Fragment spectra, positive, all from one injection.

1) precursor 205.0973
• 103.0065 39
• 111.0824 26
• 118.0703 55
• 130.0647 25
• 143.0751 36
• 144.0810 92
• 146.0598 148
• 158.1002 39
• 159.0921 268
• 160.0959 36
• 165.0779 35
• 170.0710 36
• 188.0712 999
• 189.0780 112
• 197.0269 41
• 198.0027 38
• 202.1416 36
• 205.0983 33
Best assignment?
Ion formula C11H13N2O2+; adduct and structure open. This scan alone may not settle the call. It comes off at 0.8 min.

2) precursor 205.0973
• 84.0779 76
• 103.0500 116 "C3H7N2O2+"
• 115.0530 260 "C9H7+ (C2H6N2O2 lost)"
• 117.0546 100
• 117.0682 96
• 118.0626 456
• 130.0673 100
• 132.0783 68
• 142.0660 240
• 143.0667 152
• 144.0809 388 "C10H10N+ (CH3NO2 lost)"
• 145.0841 244
• 146.0601 815 "C9H8NO+ (C2H5NO lost)"
• 146.9485 100
• 147.0545 108 "C8H7N2O+ (C3H6O lost)"
• 155.0589 100 "C10H7N2+ (CH6O2 lost)"
• 159.0918 424 "C10H11N2+ (CH2O2 lost)"
• 162.0079 88
• 171.0548 132 "C10H7N2O+ (CH6O lost)"
• 188.0686 999
• 188.0975 108
• 205.0987 128 "precursor"
What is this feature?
Ion formula C11H13N2O2+; adduct and structure open. This scan alone may not settle the call. Confidence 0.98. It comes off at 0.9 min.

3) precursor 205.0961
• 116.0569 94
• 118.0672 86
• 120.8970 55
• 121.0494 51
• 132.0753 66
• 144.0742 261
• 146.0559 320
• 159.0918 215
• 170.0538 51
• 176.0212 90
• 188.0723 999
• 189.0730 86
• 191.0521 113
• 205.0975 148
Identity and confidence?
Ion formula C11H13N2O2+; adduct and structure open. This scan alone may not settle the call. It comes off at 0.8 min.

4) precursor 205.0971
• 115.0577 49
• 117.0658 84 "C4H9N2O2+ (C7H4 lost)"
• 118.0641 35
• 127.0552 60
• 128.9734 49
• 133.0842 41
• 142.0645 49 "C10H8N+ (CH5NO2 lost)"
• 143.0671 29
• 144.0796 158 "C10H10N+ (CH3NO2 lost)"
• 146.0572 170
• 147.0659 105
• 151.0041 29
• 159.0805 60
• 160.0552 39
• 160.0881 31
• 188.0195 59
• 188.0710 999 "C11H10NO2+ (NH3 lost)"
• 192.1251 29
• 205.0996 113
What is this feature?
Likely Tryptophan, NC(Cc1c[nH]c2ccccc12)C(=O)O (C11H12N2O2, [M+H]+). This scan alone may not settle the call. Confidence 0.79. It comes off at 0.9 min.
Candidates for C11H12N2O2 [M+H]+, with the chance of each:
  Tryptophan, NC(Cc1c[nH]c2ccccc12)C(=O)O, p=79%
  something else, p=21%

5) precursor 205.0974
• 79.0536 69 "C6H7+"
• 110.0712 67
• 115.0492 74 "C4H7N2O2+ (C7H6 lost)"
• 117.0610 89
• 118.0685 60
• 120.0806 43 "C8H10N+ (C3H3NO2 lost)"
• 130.0667 48
• 131.0803 50
• 140.0282 77
• 144.0816 89
• 146.0590 510 "C9H8NO+ (C2H5NO lost)"
• 147.0646 110
• 159.0869 55
• 160.0765 50
• 170.0555 46
• 188.0697 999 "C11H10NO2+ (NH3 lost)"
• 189.0715 53
Annotation?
Likely Tryptophan, NC(Cc1c[nH]c2ccccc12)C(=O)O (C11H12N2O2, [M+H]+). Class: Indoles and derivatives. Confidence 0.82. It comes off at 0.8 min.
Candidates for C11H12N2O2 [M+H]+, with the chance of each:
  Tryptophan, NC(Cc1c[nH]c2ccccc12)C(=O)O, p=82%
  something else, p=18%

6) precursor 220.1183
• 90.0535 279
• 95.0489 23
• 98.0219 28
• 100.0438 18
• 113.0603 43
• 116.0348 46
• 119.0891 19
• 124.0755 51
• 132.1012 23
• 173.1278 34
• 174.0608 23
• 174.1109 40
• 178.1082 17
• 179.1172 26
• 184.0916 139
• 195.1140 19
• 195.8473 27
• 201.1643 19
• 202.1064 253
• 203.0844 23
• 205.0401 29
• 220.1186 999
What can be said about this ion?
Ion formula C9H18NO5+; adduct and structure open. This scan alone may not settle the call. It comes off at 0.6 min.

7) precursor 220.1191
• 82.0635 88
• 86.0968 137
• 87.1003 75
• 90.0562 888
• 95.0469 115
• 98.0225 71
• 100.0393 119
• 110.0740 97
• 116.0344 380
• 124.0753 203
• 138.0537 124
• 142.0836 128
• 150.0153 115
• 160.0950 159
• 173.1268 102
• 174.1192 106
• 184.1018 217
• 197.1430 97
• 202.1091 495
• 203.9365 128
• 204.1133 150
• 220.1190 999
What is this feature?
Mass differences fit H2O to 202.1091. Low-mass fragments fit 116.0344 C4H6NO3+, 100.0393 C4H6NO2+, 86.0968 C5H12N+. It comes off at 0.5 min.

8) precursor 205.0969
• 84.0866 40
• 116.0576 48
• 117.0525 50
• 127.0551 44
• 130.0596 60
• 140.0497 69 "C10H6N+ (CH7NO2 lost)"
• 143.0744 102
• 144.0813 127
• 146.0590 418 "C9H8NO+ (C2H5NO lost)"
• 159.0541 46 "C9H7N2O+ (C2H6O lost)"
• 159.0947 98
• 170.0018 44
• 170.0635 33
• 181.9509 39
• 181.9924 71
• 184.0524 40
• 187.1951 48
• 188.0707 999 "C11H10NO2+ (NH3 lost)"
• 188.0997 44
• 189.0727 46
• 189.8741 35
• 198.0101 48
What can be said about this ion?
Likely Tryptophan, NC(Cc1c[nH]c2ccccc12)C(=O)O (C11H12N2O2, [M+H]+). This scan alone may not settle the call. Confidence 0.79. It comes off at 0.8 min.
Candidates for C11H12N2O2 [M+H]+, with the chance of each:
  Tryptophan, NC(Cc1c[nH]c2ccccc12)C(=O)O, p=79%
  something else, p=21%

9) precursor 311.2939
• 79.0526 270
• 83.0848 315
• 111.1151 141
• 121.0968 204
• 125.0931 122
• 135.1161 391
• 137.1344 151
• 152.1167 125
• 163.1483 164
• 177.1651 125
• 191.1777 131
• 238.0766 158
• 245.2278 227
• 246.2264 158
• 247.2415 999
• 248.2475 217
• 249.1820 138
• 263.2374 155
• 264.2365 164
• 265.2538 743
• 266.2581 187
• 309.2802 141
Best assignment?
Low-mass fragments fit 83.0848 C6H11+. It comes off at 1.1 min.

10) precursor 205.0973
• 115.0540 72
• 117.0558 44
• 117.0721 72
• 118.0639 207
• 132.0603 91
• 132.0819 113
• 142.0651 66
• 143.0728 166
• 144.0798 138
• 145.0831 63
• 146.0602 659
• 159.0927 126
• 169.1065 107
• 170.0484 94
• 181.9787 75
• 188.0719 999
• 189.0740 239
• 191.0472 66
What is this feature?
Ion formula C11H13N2O2+; adduct and structure open. This scan alone may not settle the call. It comes off at 0.9 min.

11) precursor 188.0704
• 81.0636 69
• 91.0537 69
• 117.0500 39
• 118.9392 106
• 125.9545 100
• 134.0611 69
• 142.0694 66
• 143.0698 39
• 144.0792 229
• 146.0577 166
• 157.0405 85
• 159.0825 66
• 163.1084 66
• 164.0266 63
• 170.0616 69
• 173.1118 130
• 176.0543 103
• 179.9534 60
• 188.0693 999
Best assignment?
Ion formula C11H10NO2+; adduct and structure open. It comes off at 0.8 min.

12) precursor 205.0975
• 90.9450 35
• 115.0415 25
• 117.0603 59
• 118.0646 34
• 118.9484 35
• 123.1206 40
• 128.9708 40
• 131.0429 28
• 132.0787 67
• 142.0657 32
• 143.0670 38
• 144.0796 86 "C10H10N+ (CH3NO2 lost)"
• 146.0568 69
• 159.0895 76
• 170.0584 37
• 185.1438 34
• 188.0704 999 "C11H10NO2+ (NH3 lost)"
• 189.0707 107
• 191.0360 47
• 193.9681 29
• 194.9252 37
• 205.0965 85 "precursor"
What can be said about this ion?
Likely Tryptophan, NC(Cc1c[nH]c2ccccc12)C(=O)O (C11H12N2O2, [M+H]+). This scan alone may not settle the call. Confidence 0.87. It comes off at 0.8 min.
Candidates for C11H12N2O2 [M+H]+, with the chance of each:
  Tryptophan, NC(Cc1c[nH]c2ccccc12)C(=O)O, p=87%
  something else, p=13%

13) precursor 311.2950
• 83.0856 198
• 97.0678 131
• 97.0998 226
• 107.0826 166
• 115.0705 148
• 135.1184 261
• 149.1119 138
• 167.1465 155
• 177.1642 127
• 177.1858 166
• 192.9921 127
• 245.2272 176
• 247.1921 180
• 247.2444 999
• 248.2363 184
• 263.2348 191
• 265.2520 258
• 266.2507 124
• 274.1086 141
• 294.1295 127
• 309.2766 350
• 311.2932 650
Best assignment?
Best ion formula, uncertain: C20H39O2+. It comes off at 0.7 min.

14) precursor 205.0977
• 91.0526 124
• 112.9626 54
• 136.9553 158
• 144.0816 100
• 146.0567 95
• 159.0861 166
• 160.9664 104
• 170.0493 91
• 185.0502 124
• 188.0705 999 "C11H10NO2+ (NH3 lost)"
What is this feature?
Likely Tryptophan, NC(Cc1c[nH]c2ccccc12)C(=O)O (C11H12N2O2, [M+H]+). This scan alone may not settle the call. Confidence 0.70. It comes off at 0.9 min.
Candidates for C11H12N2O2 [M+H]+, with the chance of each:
  Tryptophan, NC(Cc1c[nH]c2ccccc12)C(=O)O, p=70%
  something else, p=30%

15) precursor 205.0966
• 76.0703 14
• 118.0627 67
• 130.0634 13
• 134.0607 17
• 143.0712 33
• 144.0832 55
• 146.0597 54 "C9H8NO+ (C2H5NO lost)"
• 147.0637 11
• 159.0922 60
• 162.0055 11
• 170.0608 26
• 183.0558 15
• 187.0419 20
• 188.0214 16
• 188.0701 999 "C11H10NO2+ (NH3 lost)"
• 189.0733 135
• 192.1312 14
• 195.1210 14
• 203.0322 17
• 205.0960 110 "precursor"
Identity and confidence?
Likely Tryptophan, NC(Cc1c[nH]c2ccccc12)C(=O)O (C11H12N2O2, [M+H]+). This scan alone may not settle the call. Confidence 0.71. It comes off at 0.9 min.
Candidates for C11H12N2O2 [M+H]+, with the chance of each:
  Tryptophan, NC(Cc1c[nH]c2ccccc12)C(=O)O, p=71%
  something else, p=29%

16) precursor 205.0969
• 116.0569 74
• 118.0373 102
• 118.0652 122 "C8H8N+ (C3H5NO2 lost)"
• 130.0741 74
• 143.0723 109 "C10H9N+•"
• 145.0998 99
• 146.0595 455 "C9H8NO+ (C2H5NO lost)"
• 159.0921 118 "C10H11N2+ tryptophan immonium"
• 159.8288 48
• 170.0580 288
• 171.0639 74
• 177.0895 58
• 188.0688 999 "C11H10NO2+ (NH3 lost)"
• 188.1291 64
• 189.0714 202
• 190.0064 35
• 191.2363 35
• 205.0941 135 "precursor"
Annotation?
Likely Tryptophan, NC(Cc1c[nH]c2ccccc12)C(=O)O (C11H12N2O2, [M+H]+). Class: Indoles and derivatives. Confidence 0.80. It comes off at 0.9 min.
Candidates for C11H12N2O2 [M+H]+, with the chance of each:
  Tryptophan, NC(Cc1c[nH]c2ccccc12)C(=O)O, p=80%
  something else, p=20%

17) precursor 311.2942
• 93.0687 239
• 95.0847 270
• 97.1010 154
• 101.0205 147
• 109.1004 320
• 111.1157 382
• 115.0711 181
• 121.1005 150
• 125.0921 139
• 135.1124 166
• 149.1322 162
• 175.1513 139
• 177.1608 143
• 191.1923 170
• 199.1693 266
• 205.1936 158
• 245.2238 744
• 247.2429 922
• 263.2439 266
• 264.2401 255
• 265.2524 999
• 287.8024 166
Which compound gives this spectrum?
C20H39O2+; most likely C20H38O2 as [M+H]+. No structure assigned. It comes off at 0.7 min.

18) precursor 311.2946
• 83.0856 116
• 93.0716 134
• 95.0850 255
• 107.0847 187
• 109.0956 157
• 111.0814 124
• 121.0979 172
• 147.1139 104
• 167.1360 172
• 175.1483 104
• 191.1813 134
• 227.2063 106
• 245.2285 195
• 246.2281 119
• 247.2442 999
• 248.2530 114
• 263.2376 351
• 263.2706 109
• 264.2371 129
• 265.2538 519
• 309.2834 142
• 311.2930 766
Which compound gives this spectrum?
Ion formula C20H39O2+; adduct and structure open. It comes off at 0.6 min.

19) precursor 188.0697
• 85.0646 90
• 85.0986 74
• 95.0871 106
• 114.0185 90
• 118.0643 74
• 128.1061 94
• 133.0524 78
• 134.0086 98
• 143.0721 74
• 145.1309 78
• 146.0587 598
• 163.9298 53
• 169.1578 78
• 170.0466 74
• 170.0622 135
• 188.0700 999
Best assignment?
Ion formula C11H10NO2+; adduct and structure open. It comes off at 0.8 min.

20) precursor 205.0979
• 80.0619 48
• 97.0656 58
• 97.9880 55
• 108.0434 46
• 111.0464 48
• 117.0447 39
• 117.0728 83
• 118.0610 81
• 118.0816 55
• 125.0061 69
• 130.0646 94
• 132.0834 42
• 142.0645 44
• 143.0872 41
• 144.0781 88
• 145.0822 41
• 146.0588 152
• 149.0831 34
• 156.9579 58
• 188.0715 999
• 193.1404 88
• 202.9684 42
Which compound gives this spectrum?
C11H13N2O2+; most likely C11H12N2O2 as [M+H]+. No structure assigned. It comes off at 0.8 min.

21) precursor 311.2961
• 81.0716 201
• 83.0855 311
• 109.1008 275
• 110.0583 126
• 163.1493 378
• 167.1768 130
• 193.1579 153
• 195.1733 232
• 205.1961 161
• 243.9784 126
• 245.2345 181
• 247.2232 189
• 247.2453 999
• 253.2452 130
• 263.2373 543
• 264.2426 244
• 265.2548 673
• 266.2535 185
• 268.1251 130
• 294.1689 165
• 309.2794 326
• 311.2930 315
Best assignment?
Best ion formula, uncertain: C20H39O2+. This scan alone may not settle the call. Some main peaks are unassigned, so the spectrum may be mixed. It comes off at 0.6 min.

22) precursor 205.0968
• 115.0502 88 "C4H7N2O2+ (C7H6 lost)"
• 118.0672 151
• 130.0656 37
• 132.0835 95
• 133.0511 54
• 140.0557 37
• 141.9649 54
• 142.0597 54
• 144.0797 128 "C10H10N+ (CH3NO2 lost)"
• 146.0592 261 "C9H8NO+ (C2H5NO lost)"
• 147.0647 42
• 158.0616 68
• 159.0897 126
• 160.0903 77
• 188.0695 999 "C11H10NO2+ (NH3 lost)"
• 189.0743 105
• 205.0959 49 "precursor"
What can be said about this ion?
Likely Tryptophan, NC(Cc1c[nH]c2ccccc12)C(=O)O (C11H12N2O2, [M+H]+). This scan alone may not settle the call. Confidence 0.72. It comes off at 0.9 min.
Candidates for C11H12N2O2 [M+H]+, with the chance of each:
  Tryptophan, NC(Cc1c[nH]c2ccccc12)C(=O)O, p=72%
  something else, p=28%

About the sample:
Sample origin: Homo sapiens
Acquired on: maXis
Method: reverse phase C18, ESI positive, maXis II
Material: feces
Clinical group: healthy
Extract: methanol-water (1:1)
Dataset: twin study
Repository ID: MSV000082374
